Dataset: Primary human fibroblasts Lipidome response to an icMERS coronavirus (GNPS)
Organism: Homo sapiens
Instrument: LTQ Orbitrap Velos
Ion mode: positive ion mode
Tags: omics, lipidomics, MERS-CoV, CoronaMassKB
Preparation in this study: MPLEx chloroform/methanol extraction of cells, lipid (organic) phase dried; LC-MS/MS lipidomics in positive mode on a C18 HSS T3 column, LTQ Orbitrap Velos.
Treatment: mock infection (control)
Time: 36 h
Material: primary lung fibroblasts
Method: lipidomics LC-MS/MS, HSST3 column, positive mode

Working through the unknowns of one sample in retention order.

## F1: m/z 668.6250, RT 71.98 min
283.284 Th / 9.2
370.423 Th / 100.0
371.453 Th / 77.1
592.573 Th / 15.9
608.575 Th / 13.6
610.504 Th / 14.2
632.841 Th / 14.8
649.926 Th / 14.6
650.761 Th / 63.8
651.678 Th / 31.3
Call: Ion formula probably C45H80NO2+. What was isolated is the M+2 isotope of that ion.

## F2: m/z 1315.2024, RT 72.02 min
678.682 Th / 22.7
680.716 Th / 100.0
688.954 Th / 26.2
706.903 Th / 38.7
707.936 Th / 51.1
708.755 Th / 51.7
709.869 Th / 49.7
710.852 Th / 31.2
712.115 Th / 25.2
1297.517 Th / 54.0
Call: Ion formula probably C90H156NO4+. This ion alone may not settle the call. Some main peaks are unassigned, so the spectrum may be mixed.

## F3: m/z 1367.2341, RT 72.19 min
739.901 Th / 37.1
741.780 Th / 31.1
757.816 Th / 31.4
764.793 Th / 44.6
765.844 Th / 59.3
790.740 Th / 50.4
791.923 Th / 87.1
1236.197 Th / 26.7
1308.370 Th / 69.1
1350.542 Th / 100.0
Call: Ion formula probably C94H160NO4+. This ion alone may not settle the call. Some main peaks are unassigned, so the spectrum may be mixed.

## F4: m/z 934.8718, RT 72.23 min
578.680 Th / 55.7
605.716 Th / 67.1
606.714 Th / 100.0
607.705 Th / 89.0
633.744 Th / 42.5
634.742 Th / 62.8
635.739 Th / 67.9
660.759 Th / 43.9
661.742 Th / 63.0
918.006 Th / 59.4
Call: Ion formula probably C59H114NO6+. What was isolated is the M+2 isotope of that ion.

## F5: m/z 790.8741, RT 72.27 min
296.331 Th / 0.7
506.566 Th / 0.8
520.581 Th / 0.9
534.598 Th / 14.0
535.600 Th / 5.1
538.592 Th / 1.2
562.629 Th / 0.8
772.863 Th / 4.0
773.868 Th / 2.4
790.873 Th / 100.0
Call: Tentatively N,N-dioctadecyloctadecan-1-amine oxide, CCCCCCCCCCCCCCCCCC[N+]([O-])(CCCCCCCCCCCCCCCCCC)CCCCCCCCCCCCCCCCCC or a related isomer (C54H111NO, [M+H]+).
Chance of each structure for C54H111NO [M+H]+: N,N-dioctadecyloctadecan-1-amine oxide, CCCCCCCCCCCCCCCCCC[N+]([O-])(CCCCCCCCCCCCCCCCCC)CCCCCCCCCCCCCCCCCC 0.60; not listed 0.40
Annotated peaks: 296.331: C20H42N+; 506.566: C35H72N+; 520.581: C36H74N+; 534.598: C37H76N+; 538.592: C36H76NO+; 562.629: C39H80N+; 772.863: C54H110N+ (H2O lost); 790.873: precursor

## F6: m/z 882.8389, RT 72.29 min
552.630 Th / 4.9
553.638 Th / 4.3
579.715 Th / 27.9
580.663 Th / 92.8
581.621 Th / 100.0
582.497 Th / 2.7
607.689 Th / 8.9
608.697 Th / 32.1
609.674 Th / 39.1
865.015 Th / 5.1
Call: Ion formula probably C55H110NO6+. What was isolated is the M+2 isotope of that ion.

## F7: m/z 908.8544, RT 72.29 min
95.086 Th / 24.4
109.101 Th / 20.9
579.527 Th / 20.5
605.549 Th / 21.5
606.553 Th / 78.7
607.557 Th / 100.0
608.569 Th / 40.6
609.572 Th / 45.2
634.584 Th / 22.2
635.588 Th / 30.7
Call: Small ions: 109.101 C8H13+, 95.086 C7H11+.

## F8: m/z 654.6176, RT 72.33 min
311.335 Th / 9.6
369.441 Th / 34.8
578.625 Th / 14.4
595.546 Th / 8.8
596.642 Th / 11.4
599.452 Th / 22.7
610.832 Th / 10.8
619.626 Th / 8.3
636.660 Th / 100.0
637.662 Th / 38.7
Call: Reads as inorganic or metal-containing ion.

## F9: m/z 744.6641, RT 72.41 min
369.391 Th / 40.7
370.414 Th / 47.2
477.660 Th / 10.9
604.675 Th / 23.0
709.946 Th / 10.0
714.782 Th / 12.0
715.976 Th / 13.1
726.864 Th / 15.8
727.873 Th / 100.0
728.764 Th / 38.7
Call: Ion formula probably C51H86NO2+. This scan alone may not settle the call.

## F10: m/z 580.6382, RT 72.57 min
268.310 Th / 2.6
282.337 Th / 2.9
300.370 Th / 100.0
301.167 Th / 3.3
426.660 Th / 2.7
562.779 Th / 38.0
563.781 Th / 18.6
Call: Composition C39H82NO+; not identified further. This scan alone may not settle the call.

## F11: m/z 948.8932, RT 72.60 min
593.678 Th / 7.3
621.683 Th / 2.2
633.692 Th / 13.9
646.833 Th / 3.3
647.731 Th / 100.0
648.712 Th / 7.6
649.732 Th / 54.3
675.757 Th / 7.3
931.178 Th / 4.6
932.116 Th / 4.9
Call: Ion formula probably C60H118NO6+. Likely class: Glycerolipids. This scan alone may not settle the call.
Annotated peaks: 633.692: C44H89O+

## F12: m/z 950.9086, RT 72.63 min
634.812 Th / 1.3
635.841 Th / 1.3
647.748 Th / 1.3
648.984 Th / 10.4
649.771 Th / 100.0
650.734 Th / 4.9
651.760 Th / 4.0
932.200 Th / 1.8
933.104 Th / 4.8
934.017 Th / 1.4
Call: Ion formula probably C60H118NO6+. What was isolated is the M+2 isotope of that ion.

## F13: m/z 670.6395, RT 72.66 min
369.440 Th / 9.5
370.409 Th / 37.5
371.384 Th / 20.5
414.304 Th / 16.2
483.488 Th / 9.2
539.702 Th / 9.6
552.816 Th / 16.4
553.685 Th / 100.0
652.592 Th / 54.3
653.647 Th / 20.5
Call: Reads as inorganic or metal-containing ion.

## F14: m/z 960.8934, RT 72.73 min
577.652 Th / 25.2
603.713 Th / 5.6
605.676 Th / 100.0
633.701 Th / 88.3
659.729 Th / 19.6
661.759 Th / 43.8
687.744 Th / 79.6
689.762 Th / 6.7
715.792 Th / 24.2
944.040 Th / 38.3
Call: Ion formula probably C61H118NO6+.

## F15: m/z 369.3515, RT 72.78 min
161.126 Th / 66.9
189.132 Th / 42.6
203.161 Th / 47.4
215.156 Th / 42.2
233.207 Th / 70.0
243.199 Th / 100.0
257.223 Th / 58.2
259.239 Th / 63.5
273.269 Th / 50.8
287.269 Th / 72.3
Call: Composition C27H45+; not identified further. This scan alone may not settle the call. Some main peaks are unassigned, so the spectrum may be mixed.
